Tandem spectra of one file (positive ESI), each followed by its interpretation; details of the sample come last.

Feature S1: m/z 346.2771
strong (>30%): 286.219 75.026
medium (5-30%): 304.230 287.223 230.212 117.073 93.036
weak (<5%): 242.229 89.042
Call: Candidate ion formulas, none certain: C19H40NO2S+ 0.32. Neutral losses: C3H6 to 304.230. Retention time: 2.0 min.

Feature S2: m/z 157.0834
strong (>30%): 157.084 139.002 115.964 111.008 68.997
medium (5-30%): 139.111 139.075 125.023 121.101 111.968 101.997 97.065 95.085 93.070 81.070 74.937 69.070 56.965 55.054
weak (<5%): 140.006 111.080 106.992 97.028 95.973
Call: Ion formula probably C6H14NaO3+. This scan alone may not settle the call. Much of the strong signal is not assigned to this ion. Retention time: 1.8 min.

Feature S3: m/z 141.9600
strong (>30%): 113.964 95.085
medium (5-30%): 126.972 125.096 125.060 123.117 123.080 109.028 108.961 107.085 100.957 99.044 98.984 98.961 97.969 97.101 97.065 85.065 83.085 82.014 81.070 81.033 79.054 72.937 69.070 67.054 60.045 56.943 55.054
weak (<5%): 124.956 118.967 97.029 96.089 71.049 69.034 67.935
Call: Probably not a sample metabolite as such: iron adduct ion, FeC3H4NO2+. This scan alone may not settle the call. Confidence 0.87. Retention time: 2.0 min.

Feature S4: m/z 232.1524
strong (>30%): 232.154 [C11H22NO4+ precursor] 117.959 105.033 [C7H5O+] 85.028 [C4H5O2+] 72.081 [C4H10N+]
medium (5-30%): 213.921 195.929 191.935 119.957 118.960 113.963 60.081 [C3H10N+]
weak (<5%): 149.941 101.059 [C5H9O2+] 86.096 [C5H12N+]
Call: Ion formula C11H22NO4+; adduct and structure open. This scan alone may not settle the call. Confidence 0.92. Retention time: 2.0 min.

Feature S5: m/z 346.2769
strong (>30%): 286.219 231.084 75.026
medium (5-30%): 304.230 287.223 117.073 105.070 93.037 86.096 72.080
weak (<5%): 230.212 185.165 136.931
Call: Neutral losses: C3H6 to 304.230. Fragments with one fitting formula: 86.096 C5H12N+, 72.080 C4H10N+. Retention time: 1.8 min.

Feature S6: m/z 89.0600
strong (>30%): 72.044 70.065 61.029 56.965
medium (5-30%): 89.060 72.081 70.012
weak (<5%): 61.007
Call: Neutral losses: C2H4 to 61.029. Fragments with one fitting formula: 61.029 C2H5O2+. Retention time: 1.9 min.

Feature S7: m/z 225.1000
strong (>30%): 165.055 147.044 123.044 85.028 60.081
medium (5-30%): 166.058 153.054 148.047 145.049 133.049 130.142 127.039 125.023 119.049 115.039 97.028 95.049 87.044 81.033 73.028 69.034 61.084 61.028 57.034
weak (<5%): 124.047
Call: Fragments with one fitting formula: 87.044 C4H7O2+, 73.028 C3H5O2+, 61.028 C2H5O2+, 60.081 C3H10N+, 57.034 C3H5O+. Retention time: 1.8 min.

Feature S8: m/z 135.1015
strong (>30%): 73.065 [C4H9O+ (*CCOCC)]
medium (5-30%): 89.060 [C4H9O2+ (loss of C2H6O)]
Call: Likely 2-(2-Ethoxyethoxy)ethanol, CCOCCOCCO (C6H14O3, [M+H]+). Class: Organooxygen compounds. Confidence 0.80. Retention time: 1.9 min.
Possible structures for C6H14O3 [M+H]+ (probability): 2-(2-Ethoxyethoxy)ethanol, CCOCCOCCO: 80% | none of these: 20%

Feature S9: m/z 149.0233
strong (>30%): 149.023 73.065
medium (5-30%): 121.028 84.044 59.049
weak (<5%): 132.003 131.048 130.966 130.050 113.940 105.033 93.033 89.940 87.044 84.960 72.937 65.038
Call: Ion formula C8H5O3+; adduct and structure open. This scan alone may not settle the call. Retention time: 1.9 min.

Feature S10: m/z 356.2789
strong (>30%): 249.185 177.091 [C11H13O2+] 176.119 161.096 [C11H13O+] 132.102 86.096
medium (5-30%): 250.188 249.209 175.111 [C12H15O+] 162.099 160.124 118.077
weak (<5%): 159.117 [C12H15+]
Call: Ion formula probably C20H38NO4+. Confidence 0.78. Retention time: 1.7 min.

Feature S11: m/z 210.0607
strong (>30%): 139.002 129.018 [C5H5O4+ (loss of CH7NO3)] 111.008 [C5H3O3+ (loss of CH9NO4)]
medium (5-30%): 175.024 [C6H7O6+ (loss of H2O + NH3)] 157.013 [C6H5O5+ (loss of 2 H2O + NH3)] 147.029 [C5H7O5+ (loss of CH5NO2)] 136.076 68.997 [C3HO2+]
weak (<5%): 149.059
Call: Likely Citric acid, O=C(O)CC(O)(CC(=O)O)C(=O)O (C6H8O7, [M+NH4]+). Class: Carboxylic acids and derivatives. Confidence 0.83. Retention time: 1.9 min.
Possible structures for C6H8O7 [M+NH4]+ (probability): Citric acid, O=C(O)CC(O)(CC(=O)O)C(=O)O: 83% | none of these: 17%

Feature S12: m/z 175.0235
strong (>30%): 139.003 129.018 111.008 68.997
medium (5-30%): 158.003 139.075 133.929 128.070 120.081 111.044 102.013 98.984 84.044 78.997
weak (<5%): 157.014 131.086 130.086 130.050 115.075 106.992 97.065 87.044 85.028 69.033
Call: Neutral losses: 2 H2O to 139.003, CH2O2 to 129.018, CH2O2 + H2O to 111.008. Retention time: 2.0 min.

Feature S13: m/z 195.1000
strong (>30%): 177.091 [C11H13O2+ (loss of H2O)] 163.075 [C10H11O2+ (loss of CH4O)] 136.931 133.086 89.060 81.033 [C5H5O+]
medium (5-30%): 195.102 [C11H15O3+ precursor] 177.164 154.967 154.941 141.980 135.044 [C8H7O2+ (loss of C3H8O)] 109.028 [C6H5O2+ (loss of C5H10O)] 75.044 [C3H7O2+]
weak (<5%): 126.972 113.940
Call: C11H15O3+; most likely C11H14O3 as [M+H]+. No structure assigned. Confidence 0.89. Retention time: 1.9 min.

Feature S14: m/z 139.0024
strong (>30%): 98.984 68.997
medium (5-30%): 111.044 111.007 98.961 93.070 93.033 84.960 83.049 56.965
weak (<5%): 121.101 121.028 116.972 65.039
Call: Ion formula probably C6H3O4+. Much of the strong signal is not assigned to this ion. Retention time: 1.9 min.

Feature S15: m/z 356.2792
strong (>30%): 249.185 177.091 [C11H13O2+] 176.120 161.096 [C11H13O+]
medium (5-30%): 250.188 160.125 118.078
Call: [M+NH4]+ of C20H34O4; best candidate, uncertain: 1,4-bis(2-tert-butylperoxypropan-2-yl)benzene, CC(C)(C)OOC(C)(C)c1ccc(C(C)(C)OOC(C)(C)C)cc1. Confidence 0.57. Retention time: 1.9 min.
Possible structures for C20H34O4 [M+NH4]+ (probability): 1,4-bis(2-tert-butylperoxypropan-2-yl)benzene, CC(C)(C)OOC(C)(C)c1ccc(C(C)(C)OOC(C)(C)C)cc1: 57% | none of these: 43%

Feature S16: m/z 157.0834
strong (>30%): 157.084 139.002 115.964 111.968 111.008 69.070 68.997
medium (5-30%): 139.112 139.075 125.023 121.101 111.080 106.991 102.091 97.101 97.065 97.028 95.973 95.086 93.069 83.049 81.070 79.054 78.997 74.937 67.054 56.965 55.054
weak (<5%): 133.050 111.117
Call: Ion formula probably C6H14NaO3+. This scan alone may not settle the call. Much of the strong signal is not assigned to this ion. Retention time: 2.0 min.

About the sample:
The study covers: Bacteria, Fungi
Mass spectrometer: Q Exactive Plus
Preparation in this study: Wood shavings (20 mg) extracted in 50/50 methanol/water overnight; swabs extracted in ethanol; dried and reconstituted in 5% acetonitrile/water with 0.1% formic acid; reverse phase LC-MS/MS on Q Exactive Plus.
Extract: ethanol swab extract
Material: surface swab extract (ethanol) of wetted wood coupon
Method: reverse phase LC-MS/MS, Q Exactive Plus
Dataset: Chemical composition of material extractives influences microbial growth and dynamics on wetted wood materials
Keywords: metabolomics, built environment, wood
MassIVE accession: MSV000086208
